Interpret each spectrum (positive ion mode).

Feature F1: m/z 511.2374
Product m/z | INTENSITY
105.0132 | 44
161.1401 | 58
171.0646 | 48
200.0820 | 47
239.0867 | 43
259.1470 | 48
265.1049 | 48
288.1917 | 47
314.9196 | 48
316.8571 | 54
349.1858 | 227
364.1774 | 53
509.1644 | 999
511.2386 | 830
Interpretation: Best ion formula, uncertain: C20H40NaO13+. Another ion of the same compound would help confirm this. Observed at 135 s.

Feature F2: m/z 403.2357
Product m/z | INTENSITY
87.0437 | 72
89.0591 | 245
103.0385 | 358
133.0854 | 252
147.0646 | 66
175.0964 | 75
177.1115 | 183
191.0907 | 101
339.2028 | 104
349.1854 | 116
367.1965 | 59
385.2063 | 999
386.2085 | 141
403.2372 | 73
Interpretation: Reads as magnesium adduct ion (MgC14H36N4O6Na+). Observed at 152 s.

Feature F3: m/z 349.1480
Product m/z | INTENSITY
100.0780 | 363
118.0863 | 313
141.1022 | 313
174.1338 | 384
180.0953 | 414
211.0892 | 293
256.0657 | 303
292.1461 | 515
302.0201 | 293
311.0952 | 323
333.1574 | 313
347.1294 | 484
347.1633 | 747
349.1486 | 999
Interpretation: Small ions: 174.1338 C6H16N5O+, 141.1022 C7H13N2O+, 118.0863 C5H12NO2+. Observed at 137 s.

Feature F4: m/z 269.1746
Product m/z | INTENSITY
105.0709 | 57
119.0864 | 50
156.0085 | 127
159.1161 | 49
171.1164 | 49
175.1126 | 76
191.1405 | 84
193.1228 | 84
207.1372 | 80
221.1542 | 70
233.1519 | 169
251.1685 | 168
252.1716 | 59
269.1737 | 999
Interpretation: Composition C15H25O4+; not identified further. Observed at 146 s.

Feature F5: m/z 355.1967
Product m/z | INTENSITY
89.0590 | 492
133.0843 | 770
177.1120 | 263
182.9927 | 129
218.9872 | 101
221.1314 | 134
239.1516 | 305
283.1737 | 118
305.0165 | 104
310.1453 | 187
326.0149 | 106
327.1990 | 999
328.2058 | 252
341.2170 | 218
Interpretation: Best ion formula, uncertain: C15H31O9+. Observed at 159 s.

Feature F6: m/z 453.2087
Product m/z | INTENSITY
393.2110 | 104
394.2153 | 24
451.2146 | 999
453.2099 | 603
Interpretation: Composition C18H38KO10+; not identified further. Another ion of the same compound would help confirm this. Much of the strong signal is not assigned to this ion. Observed at 157 s.

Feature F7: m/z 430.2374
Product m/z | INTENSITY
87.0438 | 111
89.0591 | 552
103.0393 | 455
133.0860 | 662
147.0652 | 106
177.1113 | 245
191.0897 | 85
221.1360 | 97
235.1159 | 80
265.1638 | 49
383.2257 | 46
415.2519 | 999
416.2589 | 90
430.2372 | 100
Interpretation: Small ions: 103.0393 C4H7O3+, 89.0591 C4H9O2+, 87.0438 C4H7O2+. Observed at 160 s.

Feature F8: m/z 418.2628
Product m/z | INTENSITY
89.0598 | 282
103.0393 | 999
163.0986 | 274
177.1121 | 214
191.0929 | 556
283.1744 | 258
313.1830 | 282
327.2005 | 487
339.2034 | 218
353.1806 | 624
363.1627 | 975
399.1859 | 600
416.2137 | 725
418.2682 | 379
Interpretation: Losses from the precursor: C3H9NO2 to 327.2005. Small ions: 103.0393 C4H7O3+, 89.0598 C4H9O2+. Observed at 153 s.

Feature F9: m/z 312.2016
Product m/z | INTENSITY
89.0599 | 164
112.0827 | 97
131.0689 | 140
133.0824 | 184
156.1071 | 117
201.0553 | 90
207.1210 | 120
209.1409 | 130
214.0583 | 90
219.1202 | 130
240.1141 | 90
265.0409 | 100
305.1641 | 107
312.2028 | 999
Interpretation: Best ion formula, uncertain: C13H30NO7+. A better scan would help confirm this. Observed at 155 s.

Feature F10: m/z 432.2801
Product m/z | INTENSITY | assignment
89.0592 | 234 | C4H9O2+ from *CCOCCO
103.0382 | 26 | 
133.0854 | 285 | 
177.1117 | 163 | 
221.1380 | 43 | C10H21O5+ from *CCOCCOCCOCCOCCO
265.1642 | 21 | 
327.2003 | 30 | 
371.2271 | 25 | 
415.2538 | 999 | C18H39O10+ loss of NH3
416.2576 | 188 | 
417.2594 | 29 | 
432.2809 | 361 | C18H42NO10+ (precursor)
Interpretation: Likely Nonaethylene glycol, OCCOCCOCCOCCOCCOCCOCCOCCOCCO (C18H38O10, [M+NH4]+). Observed at 158 s.
Chance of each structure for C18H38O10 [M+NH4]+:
- Nonaethylene glycol, OCCOCCOCCOCCOCCOCCOCCOCCOCCO, p=87%
- other, p=13%

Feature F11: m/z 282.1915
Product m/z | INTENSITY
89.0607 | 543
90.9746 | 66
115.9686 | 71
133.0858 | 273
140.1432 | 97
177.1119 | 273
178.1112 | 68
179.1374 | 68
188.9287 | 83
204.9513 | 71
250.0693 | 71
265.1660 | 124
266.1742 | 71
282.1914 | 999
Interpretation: Composition C12H28NO6+; not identified further. A better scan would help confirm this. Observed at 143 s.

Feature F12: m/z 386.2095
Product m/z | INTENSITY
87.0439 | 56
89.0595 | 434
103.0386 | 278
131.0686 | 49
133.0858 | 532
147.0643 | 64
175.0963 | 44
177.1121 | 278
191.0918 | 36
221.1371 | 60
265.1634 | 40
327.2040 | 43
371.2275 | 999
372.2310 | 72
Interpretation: Reads as magnesium adduct ion (MgC13H34N2O9+). Observed at 151 s.

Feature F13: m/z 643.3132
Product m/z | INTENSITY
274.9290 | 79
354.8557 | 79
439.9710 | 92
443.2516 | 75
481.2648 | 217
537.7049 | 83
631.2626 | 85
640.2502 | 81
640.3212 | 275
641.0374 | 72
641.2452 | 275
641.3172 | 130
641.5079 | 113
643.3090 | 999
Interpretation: Best ion formula, uncertain: C26H52NaO16+. A better scan would help confirm this. Observed at 154 s.

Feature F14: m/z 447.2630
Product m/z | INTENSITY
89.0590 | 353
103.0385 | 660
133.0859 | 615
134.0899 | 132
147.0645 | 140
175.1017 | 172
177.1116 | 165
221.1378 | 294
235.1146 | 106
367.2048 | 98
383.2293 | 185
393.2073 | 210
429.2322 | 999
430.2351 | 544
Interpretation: Losses from the precursor: NH3 to 430.2351. Small ions: 103.0385 C4H7O3+, 89.0590 C4H9O2+. Observed at 161 s.

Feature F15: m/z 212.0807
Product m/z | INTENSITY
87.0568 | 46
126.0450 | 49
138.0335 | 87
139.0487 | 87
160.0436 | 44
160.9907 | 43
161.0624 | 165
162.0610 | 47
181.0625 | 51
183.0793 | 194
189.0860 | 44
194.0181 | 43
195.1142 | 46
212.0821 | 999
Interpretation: Best ion formula, uncertain: C12H10N3O+. A better scan would help confirm this. Observed at 152 s.

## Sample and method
Sample origin: Homo sapiens
MS platform: maXis impact HD
Study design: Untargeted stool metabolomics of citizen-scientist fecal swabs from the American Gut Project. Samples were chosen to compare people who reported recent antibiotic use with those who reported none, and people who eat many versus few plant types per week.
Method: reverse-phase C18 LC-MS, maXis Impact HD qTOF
Extract: 90% ethanol-water
Material: stool (fecal swab)
Dataset: American Gut Phase 1 - Metabolomics
